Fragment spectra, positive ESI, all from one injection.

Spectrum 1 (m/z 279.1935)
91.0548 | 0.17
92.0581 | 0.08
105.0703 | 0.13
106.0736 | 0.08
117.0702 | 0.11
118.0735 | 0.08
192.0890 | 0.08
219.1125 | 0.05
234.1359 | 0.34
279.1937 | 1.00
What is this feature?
Ion formula probably C20H24N+. What was isolated is the M+1 isotope of that ion. Retention time: 4.8 min.

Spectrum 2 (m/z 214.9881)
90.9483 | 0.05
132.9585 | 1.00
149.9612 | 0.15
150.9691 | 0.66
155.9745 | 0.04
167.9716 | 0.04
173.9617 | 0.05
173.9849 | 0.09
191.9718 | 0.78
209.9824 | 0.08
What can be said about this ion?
Likely inorganic or metal-containing ion. Retention time: 1.1 min.

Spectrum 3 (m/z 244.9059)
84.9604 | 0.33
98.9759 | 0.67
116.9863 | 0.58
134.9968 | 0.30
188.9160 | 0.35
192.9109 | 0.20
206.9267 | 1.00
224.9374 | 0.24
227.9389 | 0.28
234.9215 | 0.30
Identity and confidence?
Ion formula probably C5H3BrNaO5+. Much of the strong signal is not assigned to this ion. Retention time: 0.4 min.

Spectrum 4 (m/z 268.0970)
184.1121 | 0.04 <C13H14N+ (C3O3 lost)>
185.9284 | 0.01
186.9353 | 0.01
203.8940 | 0.01
209.9285 | 0.01
212.1074 | 0.14 <C14H14NO+ (C2O2 lost)>
226.9541 | 0.03
227.9386 | 0.08
245.9492 | 0.02
268.0971 | 1.00 <C16H14NO3+ (precursor)>
Annotation?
Ion formula probably C16H14NO3+. Retention time: 5.9 min.
Structure candidates for C16H15NO4 [M+H-H2O]+, most likely first: Coumarin 343, O=C(O)c1cc2cc3c4c(c2oc1=O)CCCN4CCC3, p=0.30 | none of these, p=0.70

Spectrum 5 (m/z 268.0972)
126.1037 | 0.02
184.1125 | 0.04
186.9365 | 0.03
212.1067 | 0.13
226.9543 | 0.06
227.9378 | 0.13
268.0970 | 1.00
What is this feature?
Ion formula probably C16H14NO3+. Retention time: 7.0 min.

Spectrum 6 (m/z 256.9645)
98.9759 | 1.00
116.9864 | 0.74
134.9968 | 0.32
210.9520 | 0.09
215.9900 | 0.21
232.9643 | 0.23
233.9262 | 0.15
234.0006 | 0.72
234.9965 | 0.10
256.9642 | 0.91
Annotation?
Likely inorganic or metal-containing ion. Retention time: 0.4 min.

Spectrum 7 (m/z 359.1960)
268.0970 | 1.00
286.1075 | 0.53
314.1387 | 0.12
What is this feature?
Ion formula probably C20H27N2O4+. Much of the strong signal is not assigned to this ion. Retention time: 6.4 min.

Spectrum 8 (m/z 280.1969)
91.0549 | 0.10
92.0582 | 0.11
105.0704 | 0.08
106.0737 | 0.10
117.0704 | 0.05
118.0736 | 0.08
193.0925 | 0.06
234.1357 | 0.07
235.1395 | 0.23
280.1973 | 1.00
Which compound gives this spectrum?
Ion formula probably C20H24N+. What was isolated is the M+2 isotope of that ion. Retention time: 4.9 min.

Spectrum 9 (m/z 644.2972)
268.0969 | 1.00 <C16H14NO3+>
286.1073 | 0.26 <C16H16NO4+>
314.1386 | 0.33 <C18H20NO4+>
Which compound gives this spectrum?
Composition C36H42N3O8+; not identified further. Another ion of the same compound would help confirm this. Retention time: 6.4 min.

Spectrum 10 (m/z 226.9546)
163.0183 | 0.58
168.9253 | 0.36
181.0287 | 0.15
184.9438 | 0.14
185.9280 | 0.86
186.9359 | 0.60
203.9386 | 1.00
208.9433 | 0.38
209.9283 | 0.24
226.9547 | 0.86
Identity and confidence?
Likely inorganic or metal-containing ion. Retention time: 1.1 min.

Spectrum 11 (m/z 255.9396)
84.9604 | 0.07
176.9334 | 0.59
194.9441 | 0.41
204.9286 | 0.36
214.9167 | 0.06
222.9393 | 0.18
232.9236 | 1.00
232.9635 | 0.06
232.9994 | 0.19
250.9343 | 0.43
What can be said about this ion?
Likely inorganic or metal-containing ion. Retention time: 0.4 min.

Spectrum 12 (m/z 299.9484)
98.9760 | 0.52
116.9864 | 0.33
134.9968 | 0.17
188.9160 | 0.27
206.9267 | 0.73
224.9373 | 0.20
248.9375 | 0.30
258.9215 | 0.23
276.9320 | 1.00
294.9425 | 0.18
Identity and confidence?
Likely inorganic or metal-containing ion. Retention time: 0.4 min.

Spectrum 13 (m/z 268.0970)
184.1120 | 0.05 <C13H14N+ (C3O3 lost)>
186.9348 | 0.01
203.9381 | 0.01
212.1072 | 0.13 <C14H14NO+ (C2O2 lost)>
218.0510 | 0.01
226.9543 | 0.02
227.9383 | 0.06
240.1021 | 0.01 <C15H14NO2+ (CO lost)>
245.9502 | 0.01
268.0972 | 1.00 <C16H14NO3+ (precursor)>
Annotation?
Ion formula probably C16H14NO3+. Retention time: 6.7 min.
Structure candidates for C16H15NO4 [M+H-H2O]+, most likely first: Coumarin 343, O=C(O)c1cc2cc3c4c(c2oc1=O)CCCN4CCC3, p=0.30 | none of these, p=0.70

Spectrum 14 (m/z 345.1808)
268.0972 | 1.00 <C16H14NO3+ (C3H11NO lost)>
286.1077 | 0.46 <C16H16NO4+ (C3H9N lost)>
300.1231 | 0.11 <C17H18NO4+ (C2H7N lost)>
322.9125 | 0.01
Which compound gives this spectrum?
Ion formula probably C19H25N2O4+. Retention time: 5.9 min.
Structure candidates for C19H21NO4 [M+NH4]+, most likely first: CCCOC(=O)c1cccc(N2C(=O)C3C4CCC(C4)C3C2=O)c1, p=0.12 | CC(C)OC(=O)c1cccc(N2C(=O)C3C4CCC(C4)C3C2=O)c1, p=0.08 | CC(C)OC(=O)c1cc2cc3c4c(c2oc1=O)CCCN4CCC3, p=0.04 | none of these, p=0.76

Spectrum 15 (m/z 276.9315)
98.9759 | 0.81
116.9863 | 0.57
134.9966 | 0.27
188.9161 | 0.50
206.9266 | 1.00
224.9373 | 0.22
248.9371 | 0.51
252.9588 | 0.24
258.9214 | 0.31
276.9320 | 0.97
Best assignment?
Likely inorganic or metal-containing ion. Retention time: 0.4 min.

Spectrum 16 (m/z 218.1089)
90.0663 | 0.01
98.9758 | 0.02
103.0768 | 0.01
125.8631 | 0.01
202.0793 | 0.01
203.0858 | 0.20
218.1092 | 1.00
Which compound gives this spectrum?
Candidate ion formulas, none certain: C12H13FN3+ (score 0.45, explains 57%). Retention time: 4.8 min.

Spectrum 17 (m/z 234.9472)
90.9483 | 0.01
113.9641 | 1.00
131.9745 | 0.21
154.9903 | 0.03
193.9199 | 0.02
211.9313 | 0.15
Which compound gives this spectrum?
Likely inorganic or metal-containing ion. Retention time: 1.0 min.

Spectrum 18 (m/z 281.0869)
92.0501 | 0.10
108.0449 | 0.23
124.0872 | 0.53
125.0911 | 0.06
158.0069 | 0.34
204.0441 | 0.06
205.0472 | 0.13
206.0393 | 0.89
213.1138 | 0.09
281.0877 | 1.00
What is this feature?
Fragments with one fitting formula: 124.0872 C6H10N3+, 108.0449 C6H6NO+, 92.0501 C6H6N+. Retention time: 3.0 min.

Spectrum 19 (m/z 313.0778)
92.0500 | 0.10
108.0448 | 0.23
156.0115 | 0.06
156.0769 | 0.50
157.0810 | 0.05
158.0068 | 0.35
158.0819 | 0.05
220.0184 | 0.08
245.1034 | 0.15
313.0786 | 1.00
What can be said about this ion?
Tentatively Sulfadimethoxine, COc1cc(NS(=O)(=O)c2ccc(N)cc2)nc(OC)n1 (C12H14N4O4S, [M+H]+). What was isolated is the M+2 isotope of that ion. Retention time: 4.7 min.

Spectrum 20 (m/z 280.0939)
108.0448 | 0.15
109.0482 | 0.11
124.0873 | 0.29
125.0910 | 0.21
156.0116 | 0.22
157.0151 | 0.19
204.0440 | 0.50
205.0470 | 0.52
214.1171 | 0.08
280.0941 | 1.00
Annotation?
Fragments with one fitting formula: 124.0873 C6H10N3+, 108.0448 C6H6NO+. Retention time: 3.0 min.

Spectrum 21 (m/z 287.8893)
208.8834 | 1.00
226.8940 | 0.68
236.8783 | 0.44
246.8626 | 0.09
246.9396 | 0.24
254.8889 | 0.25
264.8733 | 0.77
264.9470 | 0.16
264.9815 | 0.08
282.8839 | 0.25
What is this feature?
Likely inorganic or metal-containing ion. Retention time: 0.5 min.

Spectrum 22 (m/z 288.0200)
92.0500 | 0.14 <C6H6N+>
93.0533 | 0.14
108.0448 | 0.36 <C6H6NO+>
109.0482 | 0.38
110.0604 | 0.04 <C6H8NO+>
156.0115 | 0.88 <C6H6NO2S+>
157.0151 | 1.00
158.0069 | 0.12
159.0105 | 0.13 <C4H5N3O2S+•>
288.0205 | 0.46 <C10H11ClN3O3S+ (precursor)>
Which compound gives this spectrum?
Composition C10H11ClN3O3S+; not identified further. Retention time: 3.7 min.

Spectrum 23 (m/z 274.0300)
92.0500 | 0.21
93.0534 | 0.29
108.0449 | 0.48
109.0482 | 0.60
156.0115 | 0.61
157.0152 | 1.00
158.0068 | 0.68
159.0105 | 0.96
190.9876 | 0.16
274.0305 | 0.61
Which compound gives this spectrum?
Fragments with one fitting formula: 108.0449 C6H6NO+, 92.0500 C6H6N+. Retention time: 3.3 min.

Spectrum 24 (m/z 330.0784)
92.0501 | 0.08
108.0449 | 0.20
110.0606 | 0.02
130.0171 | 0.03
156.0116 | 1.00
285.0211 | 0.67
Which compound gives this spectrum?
Candidate ion formulas, none certain: C9H20N3O6S2+ (score 0.13, explains 100%). Mass differences fit C2H7N to 285.0211. Fragments with one fitting formula: 108.0449 C6H6NO+, 92.0501 C6H6N+. Retention time: 3.7 min.

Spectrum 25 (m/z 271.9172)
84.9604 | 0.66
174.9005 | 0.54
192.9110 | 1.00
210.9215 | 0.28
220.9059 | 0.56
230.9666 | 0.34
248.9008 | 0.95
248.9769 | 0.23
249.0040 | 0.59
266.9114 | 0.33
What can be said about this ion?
Likely inorganic or metal-containing ion. Retention time: 0.4 min.

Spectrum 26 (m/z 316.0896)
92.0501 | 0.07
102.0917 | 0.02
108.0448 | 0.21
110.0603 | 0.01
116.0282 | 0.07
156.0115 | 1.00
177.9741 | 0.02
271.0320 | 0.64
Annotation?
Mass differences fit C2H7N to 271.0320. Fragments with one fitting formula: 108.0448 C6H6NO+, 92.0501 C6H6N+. Retention time: 3.3 min.

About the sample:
Acquired on: Q Exactive
Preparation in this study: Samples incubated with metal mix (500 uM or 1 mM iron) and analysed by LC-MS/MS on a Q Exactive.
Run type: pooled QC
Data set: 10142020 Fe binding compounds
Keywords: psychotria insularum, leaf extract, iron-binding, flavonol glycosides
